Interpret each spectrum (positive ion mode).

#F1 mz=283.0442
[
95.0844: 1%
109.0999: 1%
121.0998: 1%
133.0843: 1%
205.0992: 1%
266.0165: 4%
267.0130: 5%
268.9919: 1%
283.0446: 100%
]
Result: Neutral losses: NH3 to 266.0165. Formula candidates: C12H16BrN2O+, score 0.31; C8H12KN4O5+, score 0.23; C11H8N4NaO4+, score 0.09. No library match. tR 1029 s.

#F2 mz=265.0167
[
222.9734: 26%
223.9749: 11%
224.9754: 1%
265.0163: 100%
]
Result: Reads as inorganic or metal-containing ion. Estimated probability 0.80. tR 1030 s.

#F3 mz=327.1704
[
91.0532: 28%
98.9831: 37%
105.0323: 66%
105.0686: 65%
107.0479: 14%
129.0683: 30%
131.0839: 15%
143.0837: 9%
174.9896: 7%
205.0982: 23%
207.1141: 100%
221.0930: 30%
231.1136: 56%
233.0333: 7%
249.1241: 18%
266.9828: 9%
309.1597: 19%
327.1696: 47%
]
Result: Tentative composition C19H23N2O3+. A better scan would help confirm this. tR 1034 s.

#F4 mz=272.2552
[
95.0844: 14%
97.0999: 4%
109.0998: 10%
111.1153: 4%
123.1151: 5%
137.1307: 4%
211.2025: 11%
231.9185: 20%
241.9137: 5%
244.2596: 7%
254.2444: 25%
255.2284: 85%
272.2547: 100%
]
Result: Neutral losses: NH3 to 255.2284, H2O to 254.2444. No confident formula. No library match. tR 1080 s.

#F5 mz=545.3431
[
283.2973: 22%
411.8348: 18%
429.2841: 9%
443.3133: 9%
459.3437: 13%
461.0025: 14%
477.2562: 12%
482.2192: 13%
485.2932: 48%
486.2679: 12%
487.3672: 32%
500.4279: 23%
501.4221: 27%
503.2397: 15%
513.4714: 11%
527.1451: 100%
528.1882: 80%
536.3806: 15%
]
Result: Neutral losses: C3H9N to 486.2679, C3H2O3 to 459.3437. No confident formula. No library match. tR 1127 s.

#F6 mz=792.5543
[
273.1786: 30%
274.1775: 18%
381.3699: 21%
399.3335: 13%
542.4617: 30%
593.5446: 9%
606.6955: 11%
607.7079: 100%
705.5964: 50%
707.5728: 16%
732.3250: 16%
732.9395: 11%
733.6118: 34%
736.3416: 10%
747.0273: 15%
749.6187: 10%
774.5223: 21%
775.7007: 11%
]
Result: Tentative composition C45H79NO8P+. tR 1193 s.

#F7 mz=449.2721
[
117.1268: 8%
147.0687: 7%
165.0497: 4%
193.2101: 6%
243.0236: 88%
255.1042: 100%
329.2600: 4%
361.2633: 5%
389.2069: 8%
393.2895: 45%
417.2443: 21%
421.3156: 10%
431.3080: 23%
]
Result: Neutral losses: CH4O to 417.2443. Fragments with one fitting formula: 117.1268 C7H17O+. No confident formula. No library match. tR 1240 s.

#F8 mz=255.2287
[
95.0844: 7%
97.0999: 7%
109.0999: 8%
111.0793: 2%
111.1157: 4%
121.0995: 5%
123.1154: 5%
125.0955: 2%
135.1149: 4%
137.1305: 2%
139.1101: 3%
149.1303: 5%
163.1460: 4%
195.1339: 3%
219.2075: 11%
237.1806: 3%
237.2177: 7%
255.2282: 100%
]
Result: Neutral losses: H2O to 237.2177, 2 H2O to 219.2075. No confident formula. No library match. tR 1308 s.

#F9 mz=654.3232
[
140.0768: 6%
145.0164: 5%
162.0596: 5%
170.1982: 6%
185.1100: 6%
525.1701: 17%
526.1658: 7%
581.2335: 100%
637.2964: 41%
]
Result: Neutral losses: NH3 to 637.2964. No confident formula. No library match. tR 1391 s.

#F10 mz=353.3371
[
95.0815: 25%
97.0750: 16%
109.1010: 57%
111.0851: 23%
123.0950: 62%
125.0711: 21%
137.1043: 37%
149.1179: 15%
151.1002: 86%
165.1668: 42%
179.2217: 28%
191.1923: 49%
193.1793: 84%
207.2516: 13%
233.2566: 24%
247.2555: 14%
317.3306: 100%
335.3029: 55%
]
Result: Fragments with one fitting formula: 149.1179 C7H17O3+, 125.0711 C6H9N2O+, 109.1010 C8H13+. No confident formula. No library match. tR 1448 s.

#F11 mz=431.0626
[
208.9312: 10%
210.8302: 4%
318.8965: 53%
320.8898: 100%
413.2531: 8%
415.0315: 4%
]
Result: Reads as inorganic or metal-containing ion. A better scan would help confirm this. Estimated probability 0.78. tR 1497 s.

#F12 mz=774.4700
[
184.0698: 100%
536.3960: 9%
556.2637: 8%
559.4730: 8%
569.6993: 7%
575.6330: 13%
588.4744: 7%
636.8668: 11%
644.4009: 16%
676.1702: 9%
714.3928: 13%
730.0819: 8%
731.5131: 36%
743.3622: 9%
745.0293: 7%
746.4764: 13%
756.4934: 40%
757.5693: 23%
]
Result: Tentative composition C43H69NO9P+. tR 1531 s.

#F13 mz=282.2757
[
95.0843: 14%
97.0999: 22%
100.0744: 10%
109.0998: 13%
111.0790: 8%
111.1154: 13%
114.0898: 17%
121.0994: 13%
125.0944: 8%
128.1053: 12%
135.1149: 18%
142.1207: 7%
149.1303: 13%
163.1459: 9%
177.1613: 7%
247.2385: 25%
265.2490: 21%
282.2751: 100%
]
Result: Neutral losses: NH3 to 265.2490, H2O + NH3 to 247.2385. No confident formula. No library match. tR 1587 s.

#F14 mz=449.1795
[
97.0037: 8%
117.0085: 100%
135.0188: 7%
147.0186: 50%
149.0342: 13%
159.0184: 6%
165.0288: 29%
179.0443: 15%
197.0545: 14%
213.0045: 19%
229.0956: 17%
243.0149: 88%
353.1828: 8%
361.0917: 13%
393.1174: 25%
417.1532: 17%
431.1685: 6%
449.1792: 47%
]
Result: Neutral losses: CH4O to 417.1532, C4H8 to 393.1174. No confident formula. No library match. tR 1591 s.

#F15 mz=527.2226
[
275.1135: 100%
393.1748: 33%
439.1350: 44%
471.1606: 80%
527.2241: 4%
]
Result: Neutral losses: C4H8 to 471.1606. Formula candidates: C24H35N2O11+, score 0.16. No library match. tR 1603 s.

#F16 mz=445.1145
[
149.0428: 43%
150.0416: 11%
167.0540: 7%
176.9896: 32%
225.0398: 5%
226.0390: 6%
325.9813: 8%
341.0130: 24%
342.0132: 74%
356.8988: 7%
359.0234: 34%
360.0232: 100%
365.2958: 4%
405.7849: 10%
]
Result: Formula candidates: C23H17N4O6+, score 0.12. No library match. tR 1640 s.

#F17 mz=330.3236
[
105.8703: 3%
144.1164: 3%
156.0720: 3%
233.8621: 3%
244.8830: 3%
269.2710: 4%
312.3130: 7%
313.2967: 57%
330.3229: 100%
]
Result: Neutral losses: NH3 to 313.2967, H2O to 312.3130. No confident formula. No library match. tR 1715 s.

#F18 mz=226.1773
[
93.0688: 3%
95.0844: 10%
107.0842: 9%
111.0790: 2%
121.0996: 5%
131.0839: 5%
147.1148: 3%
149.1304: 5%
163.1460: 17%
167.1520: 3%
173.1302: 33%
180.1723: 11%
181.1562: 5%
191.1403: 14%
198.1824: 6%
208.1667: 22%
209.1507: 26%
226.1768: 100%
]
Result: Neutral losses: NH3 to 209.1507, H2O to 208.1667, H2O + NH3 to 191.1403, CH2O2 to 180.1723. Formula candidates: C11H25NNaO2+, score 0.09. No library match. tR 1717 s.

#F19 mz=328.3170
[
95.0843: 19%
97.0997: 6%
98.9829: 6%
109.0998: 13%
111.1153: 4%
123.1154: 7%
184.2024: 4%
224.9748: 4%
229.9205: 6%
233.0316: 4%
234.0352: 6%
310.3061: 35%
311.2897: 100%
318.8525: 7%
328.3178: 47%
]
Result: Neutral losses: NH3 to 311.2897, H2O to 310.3061. No confident formula. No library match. tR 1770 s.

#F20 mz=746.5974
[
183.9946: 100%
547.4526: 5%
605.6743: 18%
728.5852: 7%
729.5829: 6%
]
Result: Formula candidates: C49H81NO2P+, score 0.09. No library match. tR 1777 s.

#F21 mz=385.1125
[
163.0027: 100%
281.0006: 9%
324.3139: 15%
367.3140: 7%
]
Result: Formula candidates: C17H21O10+, score 0.57. The first would be C17H20O10 as [M+H]+. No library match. tR 1787 s.

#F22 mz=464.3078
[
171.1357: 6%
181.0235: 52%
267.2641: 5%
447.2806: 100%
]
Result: Tentative composition C20H42N5O7+. Estimated probability 0.51. tR 1852 s.
Peaks:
  447.2806 C20H39N4O7+ loss of NH3
  181.0235 C7H5N2O4+

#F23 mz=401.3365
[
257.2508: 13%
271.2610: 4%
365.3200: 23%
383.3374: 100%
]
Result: Tentative composition C22H45N2O4+. A better scan would help confirm this. Much of the strong signal is not assigned to this ion. tR 1894 s.

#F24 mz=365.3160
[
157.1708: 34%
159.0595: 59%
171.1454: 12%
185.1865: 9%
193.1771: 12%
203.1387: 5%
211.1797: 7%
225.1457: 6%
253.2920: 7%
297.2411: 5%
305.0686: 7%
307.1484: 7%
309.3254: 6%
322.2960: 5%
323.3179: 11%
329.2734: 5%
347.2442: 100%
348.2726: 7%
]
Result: Tentative composition C22H41N2O2+. tR 1917 s.

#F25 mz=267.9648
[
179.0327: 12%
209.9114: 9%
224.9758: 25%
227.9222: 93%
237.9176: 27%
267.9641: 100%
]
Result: Reads as inorganic or metal-containing ion. Estimated probability 0.80. tR 1944 s.

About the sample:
Sample origin: Homo sapiens
MS platform: LTQ Orbitrap Velos
Extract: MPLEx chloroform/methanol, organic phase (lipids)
Treatment: pandemic H1N1 influenza virus (Cal04)
Method: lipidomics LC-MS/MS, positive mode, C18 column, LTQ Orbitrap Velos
Strain: Calu-3
Material: cultured lung cells, lipid extract
Time: 12 h
Data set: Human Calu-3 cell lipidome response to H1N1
